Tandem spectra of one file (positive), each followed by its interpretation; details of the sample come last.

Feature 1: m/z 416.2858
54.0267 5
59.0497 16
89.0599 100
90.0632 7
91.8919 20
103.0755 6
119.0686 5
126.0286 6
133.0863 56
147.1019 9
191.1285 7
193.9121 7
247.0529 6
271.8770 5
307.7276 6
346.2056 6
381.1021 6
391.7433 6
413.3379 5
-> [M+NH4]+ of C18H38O9; best candidate, uncertain: 3,6,9,12,15,18,21,24-octaoxahexacosan-1-ol, CCOCCOCCOCCOCCOCCOCCOCCOCCO. Class: Organooxygen compounds. A better scan would help confirm this. It comes off at 2.7 min.
Assigned peaks: m/z 191.1285 C9H19O4+ | m/z 147.1019 C7H15O3+ | m/z 133.0863 C6H13O3+ | m/z 103.0755 C5H11O2+ | m/z 89.0599 C4H9O2+ | m/z 59.0497 C3H7O+
Candidates for C18H38O9 [M+NH4]+, with the chance of each: 3,6,9,12,15,18,21,24-octaoxahexacosan-1-ol, CCOCCOCCOCCOCCOCCOCCOCCOCCO (0.69) | other (0.31)

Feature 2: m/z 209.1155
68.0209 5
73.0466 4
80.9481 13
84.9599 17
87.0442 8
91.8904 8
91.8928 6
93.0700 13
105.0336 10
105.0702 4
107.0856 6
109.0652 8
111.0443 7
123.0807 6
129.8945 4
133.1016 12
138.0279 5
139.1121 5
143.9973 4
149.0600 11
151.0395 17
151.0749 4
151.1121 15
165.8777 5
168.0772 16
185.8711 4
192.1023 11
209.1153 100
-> Tentative composition C10H18NaO3+. This spectrum alone may not be enough to confirm it. It comes off at 2.6 min.

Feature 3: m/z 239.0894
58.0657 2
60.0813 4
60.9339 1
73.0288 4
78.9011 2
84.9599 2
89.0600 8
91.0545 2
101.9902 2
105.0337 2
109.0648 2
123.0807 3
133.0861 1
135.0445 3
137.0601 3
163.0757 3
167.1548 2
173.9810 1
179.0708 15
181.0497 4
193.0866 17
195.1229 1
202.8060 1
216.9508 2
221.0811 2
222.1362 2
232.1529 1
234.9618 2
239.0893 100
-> The ion is C10H16NaO5+. Another ion of the same compound would help confirm this. It comes off at 2.7 min.
Assigned peaks: m/z 239.0893 C10H16NaO5+ precursor | m/z 179.0708 C10H11O3+ (loss of H5NaO2) | m/z 163.0757 C10H11O2+ (loss of H5NaO3) | m/z 137.0601 C8H9O2+ | m/z 135.0445 C8H7O2+ | m/z 133.0861 C6H13O3+ | m/z 123.0807 C8H11O+ | m/z 109.0648 C7H9O+ | m/z 105.0337 C7H5O+ | m/z 91.0545 C7H7+ | m/z 89.0600 C4H9O2+ | m/z 73.0288 C3H5O2+

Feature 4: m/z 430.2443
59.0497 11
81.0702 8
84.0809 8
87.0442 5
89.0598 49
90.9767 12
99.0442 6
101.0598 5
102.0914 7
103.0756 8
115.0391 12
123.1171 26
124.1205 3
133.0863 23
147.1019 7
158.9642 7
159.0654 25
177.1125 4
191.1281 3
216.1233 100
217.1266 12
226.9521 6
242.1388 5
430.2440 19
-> [M+H]+ of C21H35NO8; best candidate, uncertain: COC(=O)CCC(=O)OCCN1C(C)(C)CC(OC(=O)CCC(=O)OC)CC1(C)C. It comes off at 2.9 min.
Assigned peaks: m/z 430.2440 C21H36NO8+ precursor | m/z 242.1388 C12H20NO4+ | m/z 216.1233 C10H18NO4+ | m/z 159.0654 C7H11O4+ | m/z 147.1019 C7H15O3+ | m/z 133.0863 C6H13O3+ | m/z 123.1171 C9H15+ | m/z 115.0391 C5H7O3+ | m/z 103.0756 C5H11O2+ | m/z 102.0914 C5H12NO+ | m/z 101.0598 C5H9O2+ | m/z 99.0442 C5H7O2+ | m/z 89.0598 C4H9O2+ | m/z 87.0442 C4H7O2+ | m/z 84.0809 C5H10N+ | m/z 81.0702 C6H9+ | m/z 59.0497 C3H7O+
Candidates for C21H35NO8 [M+H]+, with the chance of each: COC(=O)CCC(=O)OCCN1C(C)(C)CC(OC(=O)CCC(=O)OC)CC1(C)C (0.66) | other (0.34)

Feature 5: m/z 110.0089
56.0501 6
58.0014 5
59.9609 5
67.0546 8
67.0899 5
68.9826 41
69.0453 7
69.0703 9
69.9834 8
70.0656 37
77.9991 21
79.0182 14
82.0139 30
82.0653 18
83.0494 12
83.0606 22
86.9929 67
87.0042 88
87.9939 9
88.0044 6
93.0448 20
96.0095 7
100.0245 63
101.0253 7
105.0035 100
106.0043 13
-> Likely magnesium adduct ion: MgC3H4NO2+. It comes off at 2.9 min.

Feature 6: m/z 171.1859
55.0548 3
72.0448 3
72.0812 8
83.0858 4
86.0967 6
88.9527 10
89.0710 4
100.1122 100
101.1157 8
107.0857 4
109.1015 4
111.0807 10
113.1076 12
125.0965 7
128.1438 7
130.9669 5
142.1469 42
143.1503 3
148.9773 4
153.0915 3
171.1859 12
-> Likely formula C10H22N2 ([M+H]+, ion C10H23N2+). It comes off at 2.7 min.
Assigned peaks: m/z 171.1859 C10H23N2+ precursor | m/z 128.1438 C8H18N+ (loss of C2H5N) | m/z 113.1076 C6H13N2+ (loss of C4H10) | m/z 100.1122 C6H14N+ (loss of C4H9N) | m/z 86.0967 C5H12N+ (loss of C5H11N) | m/z 83.0858 C6H11+ (loss of C4H12N2) | m/z 72.0812 C4H10N+ (loss of C6H13N)

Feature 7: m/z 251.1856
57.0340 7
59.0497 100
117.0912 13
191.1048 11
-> [M+H]+ of C12H26O5; best candidate, uncertain: Tetrapropylene glycol, CC(O)COC(C)COC(C)COC(C)CO. Class: Organooxygen compounds. It comes off at 2.8 min.
Assigned peaks: m/z 117.0912 C6H13O2+ | m/z 59.0497 C3H7O+ | m/z 57.0340 C3H5O+
Candidates for C12H26O5 [M+H]+, with the chance of each: Tetrapropylene glycol, CC(O)COC(C)COC(C)COC(C)CO (0.52) | CC(O)COC(C)COCC(C)OCC(C)O (0.05) | 1-[2-[2-(2-hydroxypropoxy)propoxy]propoxy]propan-2-ol, CC(O)COCC(C)OCC(C)OCC(C)O (0.05) | CC(O)COCC(C)OC(C)COCC(C)O (0.05) | other (0.33)

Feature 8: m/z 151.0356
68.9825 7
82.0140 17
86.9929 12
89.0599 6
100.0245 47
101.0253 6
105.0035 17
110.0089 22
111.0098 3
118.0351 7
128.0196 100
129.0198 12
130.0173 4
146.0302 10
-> Likely magnesium adduct ion: MgC5H7N2O2+. It comes off at 2.7 min.

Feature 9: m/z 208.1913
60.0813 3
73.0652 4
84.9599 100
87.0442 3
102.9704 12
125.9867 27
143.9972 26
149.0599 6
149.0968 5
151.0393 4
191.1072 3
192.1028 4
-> Tentative composition C10H26NO3+. This spectrum alone may not be enough to confirm it. Some main peaks are unassigned, so the spectrum may be mixed. It comes off at 2.8 min.

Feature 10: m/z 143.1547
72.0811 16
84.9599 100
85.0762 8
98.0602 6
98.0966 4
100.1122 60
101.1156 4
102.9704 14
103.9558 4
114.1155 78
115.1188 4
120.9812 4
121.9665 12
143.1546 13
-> Likely formula C8H18N2 ([M+H]+, ion C8H19N2+). It comes off at 2.7 min.
Assigned peaks: m/z 143.1546 C8H19N2+ precursor | m/z 100.1122 C6H14N+ (loss of C2H5N) | m/z 98.0966 C6H12N+ (loss of C2H7N) | m/z 85.0762 C4H9N2+ (loss of C4H10) | m/z 72.0811 C4H10N+ (loss of C4H9N)

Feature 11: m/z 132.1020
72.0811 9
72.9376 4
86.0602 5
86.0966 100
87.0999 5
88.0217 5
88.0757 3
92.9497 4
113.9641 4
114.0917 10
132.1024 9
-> [M+H]+ of C6H13NO2; a weak lead is Leucine, CC(C)CC(N)C(=O)O or something close to it. Class: Carboxylic acids and derivatives. It comes off at 2.7 min.
Assigned peaks: m/z 132.1024 C6H14NO2+ precursor | m/z 114.0917 C6H12NO+ (loss of H2O) | m/z 86.0966 C5H12N+ (loss of CH2O2) | m/z 86.0602 C4H8NO+ (loss of C2H6O) | m/z 72.0811 C4H10N+ (loss of C2H4O2)
Candidates for C6H13NO2 [M+H]+, with the chance of each: Leucine, CC(C)CC(N)C(=O)O (0.58) | Isoleucine, CCC(C)C(N)C(=O)O (0.10) | other (0.32)

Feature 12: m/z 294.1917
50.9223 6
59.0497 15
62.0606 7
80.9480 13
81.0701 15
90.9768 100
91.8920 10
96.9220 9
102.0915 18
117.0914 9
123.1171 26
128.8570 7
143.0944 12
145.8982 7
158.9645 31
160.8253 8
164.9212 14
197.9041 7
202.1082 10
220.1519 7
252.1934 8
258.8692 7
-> Likely inorganic or metal-containing ion. A better scan would help confirm this. It comes off at 2.8 min.

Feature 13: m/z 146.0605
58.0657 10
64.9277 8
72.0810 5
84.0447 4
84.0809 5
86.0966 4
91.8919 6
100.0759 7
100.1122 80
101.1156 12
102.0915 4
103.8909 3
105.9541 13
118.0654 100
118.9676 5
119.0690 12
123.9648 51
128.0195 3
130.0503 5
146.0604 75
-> The ion is C9H8NO+. It comes off at 2.9 min.

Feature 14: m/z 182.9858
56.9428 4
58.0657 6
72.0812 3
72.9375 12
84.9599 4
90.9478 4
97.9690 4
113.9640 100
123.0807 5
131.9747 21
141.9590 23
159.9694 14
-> Likely inorganic or metal-containing ion. It comes off at 2.9 min.

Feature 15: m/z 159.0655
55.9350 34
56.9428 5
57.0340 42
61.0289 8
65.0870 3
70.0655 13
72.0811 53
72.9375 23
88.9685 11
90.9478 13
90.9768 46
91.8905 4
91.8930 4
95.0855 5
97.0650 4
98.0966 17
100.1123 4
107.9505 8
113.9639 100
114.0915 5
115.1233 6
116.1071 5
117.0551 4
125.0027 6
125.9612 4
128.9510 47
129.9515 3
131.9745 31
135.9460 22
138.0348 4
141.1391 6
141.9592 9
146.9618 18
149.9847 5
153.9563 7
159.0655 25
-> Small ions: 61.0289 C2H5O2+, 57.0340 C3H5O+. It comes off at 2.9 min.

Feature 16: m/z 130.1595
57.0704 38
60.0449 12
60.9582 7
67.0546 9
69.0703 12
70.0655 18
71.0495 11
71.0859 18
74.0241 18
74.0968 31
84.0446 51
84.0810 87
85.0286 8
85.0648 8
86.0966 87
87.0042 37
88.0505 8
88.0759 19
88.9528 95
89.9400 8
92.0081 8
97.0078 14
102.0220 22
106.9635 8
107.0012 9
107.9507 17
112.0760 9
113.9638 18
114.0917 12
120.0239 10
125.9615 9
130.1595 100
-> Tentative composition C8H20N+. A better scan would help confirm this. It comes off at 2.8 min.

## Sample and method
Organism or sample type: Homo sapiens
Mass spectrometer: Q Exactive
Sample: material: serum
Title: U19 T1000 Serum Untargeted Metabolomics
Keywords: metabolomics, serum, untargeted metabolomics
